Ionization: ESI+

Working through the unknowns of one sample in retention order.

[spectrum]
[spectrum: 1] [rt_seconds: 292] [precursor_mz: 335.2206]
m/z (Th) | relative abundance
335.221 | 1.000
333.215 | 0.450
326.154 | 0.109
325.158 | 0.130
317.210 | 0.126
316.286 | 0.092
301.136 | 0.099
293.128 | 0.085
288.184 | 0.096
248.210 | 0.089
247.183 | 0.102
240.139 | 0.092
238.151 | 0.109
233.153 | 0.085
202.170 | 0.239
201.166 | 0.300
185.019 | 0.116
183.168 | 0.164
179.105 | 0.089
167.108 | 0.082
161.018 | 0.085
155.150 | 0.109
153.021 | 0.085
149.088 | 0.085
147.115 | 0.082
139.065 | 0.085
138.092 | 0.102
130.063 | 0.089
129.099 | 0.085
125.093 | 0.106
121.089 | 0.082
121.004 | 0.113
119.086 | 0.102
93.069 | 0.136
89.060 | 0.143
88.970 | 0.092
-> The ion is C20H31O4+. A better scan would help confirm this.

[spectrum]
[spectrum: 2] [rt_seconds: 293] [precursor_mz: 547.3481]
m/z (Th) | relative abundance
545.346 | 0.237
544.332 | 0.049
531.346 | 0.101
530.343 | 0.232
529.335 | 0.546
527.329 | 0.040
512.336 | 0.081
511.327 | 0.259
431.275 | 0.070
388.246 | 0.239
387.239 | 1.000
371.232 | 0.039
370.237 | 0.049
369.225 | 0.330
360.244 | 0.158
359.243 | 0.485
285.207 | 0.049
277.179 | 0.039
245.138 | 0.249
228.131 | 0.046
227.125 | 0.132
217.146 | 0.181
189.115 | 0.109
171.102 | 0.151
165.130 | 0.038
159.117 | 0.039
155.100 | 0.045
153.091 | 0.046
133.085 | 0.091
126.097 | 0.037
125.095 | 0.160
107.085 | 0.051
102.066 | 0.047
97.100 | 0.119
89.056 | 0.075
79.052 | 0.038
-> Tentative composition C28H51O10+. Estimated probability 0.88.
Assigned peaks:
  m/z 97.100 C7H13+
  m/z 107.085 C8H11+
  m/z 125.095 C8H13O+
  m/z 133.085 C6H13O3+
  m/z 153.091 C9H13O2+
  m/z 171.102 C9H15O3+
  m/z 245.138 C12H21O5+
  m/z 359.243 C19H35O6+
  m/z 369.225 C20H33O6+
  m/z 511.327 C28H47O8+ (2 H2O lost)
  m/z 529.335 C28H49O9+ (H2O lost)
  m/z 530.343 C28H50O9+•

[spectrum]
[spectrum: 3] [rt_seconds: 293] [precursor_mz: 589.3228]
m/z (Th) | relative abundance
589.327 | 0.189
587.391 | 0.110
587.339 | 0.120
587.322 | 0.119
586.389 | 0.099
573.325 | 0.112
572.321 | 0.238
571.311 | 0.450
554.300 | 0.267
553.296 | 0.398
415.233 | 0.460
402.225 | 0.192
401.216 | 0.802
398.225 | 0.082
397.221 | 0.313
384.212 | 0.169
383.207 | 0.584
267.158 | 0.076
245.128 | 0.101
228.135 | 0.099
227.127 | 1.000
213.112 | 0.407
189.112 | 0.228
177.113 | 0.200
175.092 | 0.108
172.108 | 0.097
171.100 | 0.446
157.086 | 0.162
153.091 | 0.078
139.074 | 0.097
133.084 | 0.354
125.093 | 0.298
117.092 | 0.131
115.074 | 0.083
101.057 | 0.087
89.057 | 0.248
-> Tentative composition C29H49O12+.
Assigned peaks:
  m/z 139.074 C8H11O2+
  m/z 153.091 C9H13O2+
  m/z 157.086 C8H13O3+
  m/z 171.100 C9H15O3+
  m/z 189.112 C9H17O4+
  m/z 213.112 C11H17O4+
  m/z 227.127 C12H19O4+
  m/z 267.158 C15H23O4+
  m/z 397.221 C21H33O7+
  m/z 401.216 C20H33O8+
  m/z 402.225 C20H34O8+•
  m/z 415.233 C21H35O8+
  m/z 571.311 C29H47O11+ (H2O lost)
  m/z 589.327 precursor

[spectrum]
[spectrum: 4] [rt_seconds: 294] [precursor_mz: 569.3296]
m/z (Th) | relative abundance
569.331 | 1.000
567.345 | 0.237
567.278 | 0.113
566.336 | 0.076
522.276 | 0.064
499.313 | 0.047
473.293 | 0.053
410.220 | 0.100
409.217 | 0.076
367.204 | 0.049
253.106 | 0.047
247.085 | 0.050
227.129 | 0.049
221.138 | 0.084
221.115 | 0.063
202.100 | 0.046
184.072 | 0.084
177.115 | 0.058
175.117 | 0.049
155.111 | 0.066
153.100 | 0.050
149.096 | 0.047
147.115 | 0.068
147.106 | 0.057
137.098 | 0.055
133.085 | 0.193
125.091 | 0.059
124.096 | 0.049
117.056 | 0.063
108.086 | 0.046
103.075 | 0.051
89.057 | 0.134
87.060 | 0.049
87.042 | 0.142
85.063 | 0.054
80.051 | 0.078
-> Low-mass fragments fit 149.096 C10H13O+, 103.075 C5H11O2+.

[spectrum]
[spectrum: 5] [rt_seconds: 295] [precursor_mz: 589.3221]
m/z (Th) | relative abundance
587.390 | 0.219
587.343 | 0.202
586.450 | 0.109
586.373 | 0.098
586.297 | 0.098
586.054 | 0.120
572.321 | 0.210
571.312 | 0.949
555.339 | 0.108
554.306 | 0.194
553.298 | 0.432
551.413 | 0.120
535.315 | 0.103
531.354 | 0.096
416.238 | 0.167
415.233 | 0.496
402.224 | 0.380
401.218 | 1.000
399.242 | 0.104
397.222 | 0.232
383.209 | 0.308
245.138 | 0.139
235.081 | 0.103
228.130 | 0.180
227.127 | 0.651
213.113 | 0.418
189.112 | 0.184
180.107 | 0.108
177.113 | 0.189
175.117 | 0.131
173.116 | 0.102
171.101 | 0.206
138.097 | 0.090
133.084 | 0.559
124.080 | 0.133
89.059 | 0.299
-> The ion is C29H49O12+.

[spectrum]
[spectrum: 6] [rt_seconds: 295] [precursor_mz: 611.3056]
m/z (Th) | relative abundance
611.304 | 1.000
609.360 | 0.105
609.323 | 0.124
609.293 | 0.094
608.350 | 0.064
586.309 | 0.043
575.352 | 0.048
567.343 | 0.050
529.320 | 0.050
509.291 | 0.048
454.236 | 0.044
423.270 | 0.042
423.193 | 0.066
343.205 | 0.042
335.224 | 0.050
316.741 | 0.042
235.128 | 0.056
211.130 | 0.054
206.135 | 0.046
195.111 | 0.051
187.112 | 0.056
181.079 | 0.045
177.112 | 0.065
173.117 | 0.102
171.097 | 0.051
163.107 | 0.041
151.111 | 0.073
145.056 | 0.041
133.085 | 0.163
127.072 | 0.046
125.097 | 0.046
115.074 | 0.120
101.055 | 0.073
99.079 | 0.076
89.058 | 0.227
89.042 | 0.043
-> Tentative composition C29H48NaO12+. A better scan would help confirm this.

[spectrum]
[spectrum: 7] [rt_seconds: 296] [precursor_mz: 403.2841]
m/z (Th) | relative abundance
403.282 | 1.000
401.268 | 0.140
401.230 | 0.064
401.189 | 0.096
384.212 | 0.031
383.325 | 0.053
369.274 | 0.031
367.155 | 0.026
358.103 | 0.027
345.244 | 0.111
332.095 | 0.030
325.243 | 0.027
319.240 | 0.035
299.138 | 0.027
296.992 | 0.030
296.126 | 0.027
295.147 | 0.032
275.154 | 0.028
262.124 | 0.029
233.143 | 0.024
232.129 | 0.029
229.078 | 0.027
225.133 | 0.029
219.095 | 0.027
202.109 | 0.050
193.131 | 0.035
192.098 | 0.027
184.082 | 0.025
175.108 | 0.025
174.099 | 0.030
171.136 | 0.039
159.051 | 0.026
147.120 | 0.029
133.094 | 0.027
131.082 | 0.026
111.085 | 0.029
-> Tentative composition C25H39O4+.

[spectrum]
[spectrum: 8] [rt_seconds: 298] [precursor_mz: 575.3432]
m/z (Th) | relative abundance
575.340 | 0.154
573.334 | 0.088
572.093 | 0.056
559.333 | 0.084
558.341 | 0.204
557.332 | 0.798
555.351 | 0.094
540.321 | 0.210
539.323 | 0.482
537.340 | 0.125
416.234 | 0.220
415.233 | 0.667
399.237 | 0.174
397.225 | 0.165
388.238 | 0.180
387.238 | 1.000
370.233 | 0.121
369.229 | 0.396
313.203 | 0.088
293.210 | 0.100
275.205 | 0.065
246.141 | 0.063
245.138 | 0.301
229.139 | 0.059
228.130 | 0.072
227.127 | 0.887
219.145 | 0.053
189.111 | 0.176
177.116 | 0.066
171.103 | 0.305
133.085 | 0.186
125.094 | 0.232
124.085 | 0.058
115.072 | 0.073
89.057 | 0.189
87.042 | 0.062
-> Tentative composition C29H51O11+.
Assigned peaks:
  m/z 133.085 C6H13O3+
  m/z 189.111 C9H17O4+
  m/z 227.127 C12H19O4+
  m/z 245.138 C12H21O5+
  m/z 293.210 C18H29O3+
  m/z 387.238 C20H35O7+
  m/z 399.237 C21H35O7+
  m/z 415.233 C21H35O8+
  m/z 539.323 C29H47O9+ (2 H2O lost)
  m/z 557.332 C29H49O10+ (H2O lost)
  m/z 558.341 C29H50O10+•

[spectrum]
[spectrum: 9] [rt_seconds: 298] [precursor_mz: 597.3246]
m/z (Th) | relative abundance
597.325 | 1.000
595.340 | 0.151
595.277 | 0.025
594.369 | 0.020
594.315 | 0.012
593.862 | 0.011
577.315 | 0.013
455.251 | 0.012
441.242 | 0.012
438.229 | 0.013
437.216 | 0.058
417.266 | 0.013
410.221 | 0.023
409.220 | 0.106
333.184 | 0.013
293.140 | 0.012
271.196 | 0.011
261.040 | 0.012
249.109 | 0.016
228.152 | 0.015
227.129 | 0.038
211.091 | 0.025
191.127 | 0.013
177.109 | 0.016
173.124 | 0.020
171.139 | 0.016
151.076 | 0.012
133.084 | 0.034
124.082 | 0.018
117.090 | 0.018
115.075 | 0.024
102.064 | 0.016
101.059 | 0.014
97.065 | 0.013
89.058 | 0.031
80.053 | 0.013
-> The ion is C29H50NaO11+. A better scan would help confirm this.

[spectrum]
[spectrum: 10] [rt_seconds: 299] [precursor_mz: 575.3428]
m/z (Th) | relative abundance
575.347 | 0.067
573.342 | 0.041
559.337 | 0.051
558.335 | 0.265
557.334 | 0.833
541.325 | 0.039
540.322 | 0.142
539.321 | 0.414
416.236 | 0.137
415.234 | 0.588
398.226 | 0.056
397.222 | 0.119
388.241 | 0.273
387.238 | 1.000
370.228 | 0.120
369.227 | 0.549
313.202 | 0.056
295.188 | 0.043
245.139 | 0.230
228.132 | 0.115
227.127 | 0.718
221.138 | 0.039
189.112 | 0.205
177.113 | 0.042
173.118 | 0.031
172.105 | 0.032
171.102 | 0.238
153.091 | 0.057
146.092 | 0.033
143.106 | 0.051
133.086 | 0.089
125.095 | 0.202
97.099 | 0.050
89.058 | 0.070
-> Tentative composition C29H51O11+.
Assigned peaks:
  m/z 133.086 C6H13O3+
  m/z 143.106 C8H15O2+
  m/z 153.091 C9H13O2+
  m/z 171.102 C9H15O3+
  m/z 189.112 C9H17O4+
  m/z 227.127 C12H19O4+
  m/z 369.227 C20H33O6+
  m/z 387.238 C20H35O7+
  m/z 397.222 C21H33O7+
  m/z 539.321 C29H47O9+ (2 H2O lost)

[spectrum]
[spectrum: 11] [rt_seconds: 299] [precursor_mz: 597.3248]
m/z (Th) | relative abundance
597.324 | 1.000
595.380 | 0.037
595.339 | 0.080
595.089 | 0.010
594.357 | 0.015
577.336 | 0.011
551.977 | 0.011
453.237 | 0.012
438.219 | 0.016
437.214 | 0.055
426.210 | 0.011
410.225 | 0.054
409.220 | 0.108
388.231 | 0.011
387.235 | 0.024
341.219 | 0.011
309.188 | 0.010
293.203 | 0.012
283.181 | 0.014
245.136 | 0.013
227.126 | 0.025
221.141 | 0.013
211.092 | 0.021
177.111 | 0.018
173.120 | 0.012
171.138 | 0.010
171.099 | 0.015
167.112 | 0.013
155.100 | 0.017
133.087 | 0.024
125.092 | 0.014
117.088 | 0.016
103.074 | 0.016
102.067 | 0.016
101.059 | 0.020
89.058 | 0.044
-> The ion is C29H50NaO11+. A better scan would help confirm this.

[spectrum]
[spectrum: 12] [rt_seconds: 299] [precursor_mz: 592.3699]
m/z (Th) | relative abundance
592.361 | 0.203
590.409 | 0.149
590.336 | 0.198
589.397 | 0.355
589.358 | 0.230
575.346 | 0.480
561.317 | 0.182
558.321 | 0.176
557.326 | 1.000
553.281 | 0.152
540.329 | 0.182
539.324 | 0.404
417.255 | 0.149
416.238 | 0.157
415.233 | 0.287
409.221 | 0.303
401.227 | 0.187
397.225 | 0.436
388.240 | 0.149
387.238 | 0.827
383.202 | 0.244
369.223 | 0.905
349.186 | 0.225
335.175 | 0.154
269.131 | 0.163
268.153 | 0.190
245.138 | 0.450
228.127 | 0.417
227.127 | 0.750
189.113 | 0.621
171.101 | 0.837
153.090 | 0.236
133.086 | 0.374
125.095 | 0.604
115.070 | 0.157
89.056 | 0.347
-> Tentative composition C29H54NO11+. Another ion of the same compound would help confirm this.

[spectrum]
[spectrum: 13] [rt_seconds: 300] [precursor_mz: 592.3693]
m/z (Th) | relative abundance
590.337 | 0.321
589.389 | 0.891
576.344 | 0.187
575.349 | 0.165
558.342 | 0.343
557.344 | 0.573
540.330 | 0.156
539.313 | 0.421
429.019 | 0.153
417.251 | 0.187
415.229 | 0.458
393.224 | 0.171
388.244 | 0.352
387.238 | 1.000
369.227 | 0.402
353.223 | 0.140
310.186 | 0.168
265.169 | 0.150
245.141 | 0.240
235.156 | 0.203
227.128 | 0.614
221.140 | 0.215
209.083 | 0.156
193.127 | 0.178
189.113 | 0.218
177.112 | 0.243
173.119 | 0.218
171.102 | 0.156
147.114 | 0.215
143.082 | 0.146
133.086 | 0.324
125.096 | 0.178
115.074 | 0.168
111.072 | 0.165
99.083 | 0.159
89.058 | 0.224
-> The ion is C29H54NO11+. A better scan would help confirm this.

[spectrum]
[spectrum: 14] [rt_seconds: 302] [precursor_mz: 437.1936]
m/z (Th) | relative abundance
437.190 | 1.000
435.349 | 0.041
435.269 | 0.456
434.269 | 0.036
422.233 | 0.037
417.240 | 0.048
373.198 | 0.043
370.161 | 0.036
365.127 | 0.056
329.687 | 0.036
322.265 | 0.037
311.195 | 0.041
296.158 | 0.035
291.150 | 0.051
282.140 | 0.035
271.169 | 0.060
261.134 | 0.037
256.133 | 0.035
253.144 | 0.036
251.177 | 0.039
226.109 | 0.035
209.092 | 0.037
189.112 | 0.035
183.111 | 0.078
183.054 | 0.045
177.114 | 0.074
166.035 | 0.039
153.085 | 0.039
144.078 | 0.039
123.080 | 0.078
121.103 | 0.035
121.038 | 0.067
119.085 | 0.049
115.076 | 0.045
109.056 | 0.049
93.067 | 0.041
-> Tentative composition C24H30NaO6+. A better scan would help confirm this.

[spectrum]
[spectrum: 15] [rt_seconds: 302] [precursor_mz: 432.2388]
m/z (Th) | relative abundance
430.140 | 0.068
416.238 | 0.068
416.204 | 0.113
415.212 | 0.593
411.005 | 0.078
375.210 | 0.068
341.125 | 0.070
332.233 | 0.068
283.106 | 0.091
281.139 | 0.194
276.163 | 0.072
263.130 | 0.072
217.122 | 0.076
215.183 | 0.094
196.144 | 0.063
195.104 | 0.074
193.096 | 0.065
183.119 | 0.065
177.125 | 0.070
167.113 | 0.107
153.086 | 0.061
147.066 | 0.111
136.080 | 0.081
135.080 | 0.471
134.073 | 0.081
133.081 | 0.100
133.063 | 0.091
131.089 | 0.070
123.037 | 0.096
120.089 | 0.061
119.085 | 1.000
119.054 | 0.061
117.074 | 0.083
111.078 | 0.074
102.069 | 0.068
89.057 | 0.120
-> The ion is C24H34NO6+. A better scan would help confirm this. Estimated probability 0.95.
Assigned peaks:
  m/z 119.085 C9H11+
  m/z 135.080 C9H11O+
  m/z 147.066 C6H11O4+
  m/z 217.122 C14H17O2+
  m/z 281.139 C15H21O5+
  m/z 415.212 C24H31O6+ (NH3 lost)

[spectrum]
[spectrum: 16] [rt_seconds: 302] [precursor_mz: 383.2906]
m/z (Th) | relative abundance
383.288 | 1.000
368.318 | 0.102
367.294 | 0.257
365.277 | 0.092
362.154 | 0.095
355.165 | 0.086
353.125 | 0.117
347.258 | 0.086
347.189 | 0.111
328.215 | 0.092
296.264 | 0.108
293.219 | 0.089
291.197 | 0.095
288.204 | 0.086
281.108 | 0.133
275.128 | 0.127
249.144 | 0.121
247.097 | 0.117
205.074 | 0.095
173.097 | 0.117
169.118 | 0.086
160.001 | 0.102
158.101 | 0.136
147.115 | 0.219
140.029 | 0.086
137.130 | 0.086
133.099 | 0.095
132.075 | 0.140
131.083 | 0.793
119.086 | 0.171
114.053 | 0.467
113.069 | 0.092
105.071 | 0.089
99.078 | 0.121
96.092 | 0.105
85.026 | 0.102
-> Tentative composition C21H39N2O4+. A better scan would help confirm this.
